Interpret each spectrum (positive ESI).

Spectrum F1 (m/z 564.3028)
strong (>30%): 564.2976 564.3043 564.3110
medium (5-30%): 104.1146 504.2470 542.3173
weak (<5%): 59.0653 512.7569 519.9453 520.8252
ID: Best ion formula, uncertain: C28H48NNaO7P+. Another ion of the same compound would help confirm this. Eluted at 1.8 min.

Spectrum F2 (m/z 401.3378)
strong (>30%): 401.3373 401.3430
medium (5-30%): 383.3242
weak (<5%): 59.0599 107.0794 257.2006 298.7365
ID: Best ion formula, uncertain: C27H45O2+. A better scan would help confirm this. Eluted at 4.7 min.

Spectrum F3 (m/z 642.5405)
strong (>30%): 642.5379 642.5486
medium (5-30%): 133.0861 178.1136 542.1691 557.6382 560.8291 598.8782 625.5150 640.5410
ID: Reads as inorganic or metal-containing ion. Eluted at 5.4 min.

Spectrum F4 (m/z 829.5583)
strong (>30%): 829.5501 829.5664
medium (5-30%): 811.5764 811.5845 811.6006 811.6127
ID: Best ion formula, uncertain: C48H79NO8P+. What was isolated is the M+1 isotope of that ion. Eluted at 6.9 min.

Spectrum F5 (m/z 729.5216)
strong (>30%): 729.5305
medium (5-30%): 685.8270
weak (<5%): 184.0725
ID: Best ion formula, uncertain: C40H75NO8P+. What was isolated is the M+1 isotope of that ion. Eluted at 7.0 min.

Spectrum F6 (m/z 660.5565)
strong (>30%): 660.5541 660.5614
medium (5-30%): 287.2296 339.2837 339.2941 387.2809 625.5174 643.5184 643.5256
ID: Composition C41H74NO5+; not identified further. Eluted at 12.3 min.

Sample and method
Organism or sample type: Homo sapiens
Study design: Plasma lipidomics of women with cervical intraepithelial neoplasia grades 1 and 2/3, cervical cancer, and healthy controls. The study asks how plasma lipids change along progression from normal to precancer to cancer.
Preparation in this study: Plasma lipid extraction; UPLC (ACQUITY H-Class) coupled to TripleTOF 5600 mass spectrometer.
Material: plasma
Data set: Comparable plasma lipid changes in patients with high-grade cervical intraepithelial neoplasia and patients with cervical cancer
Accession: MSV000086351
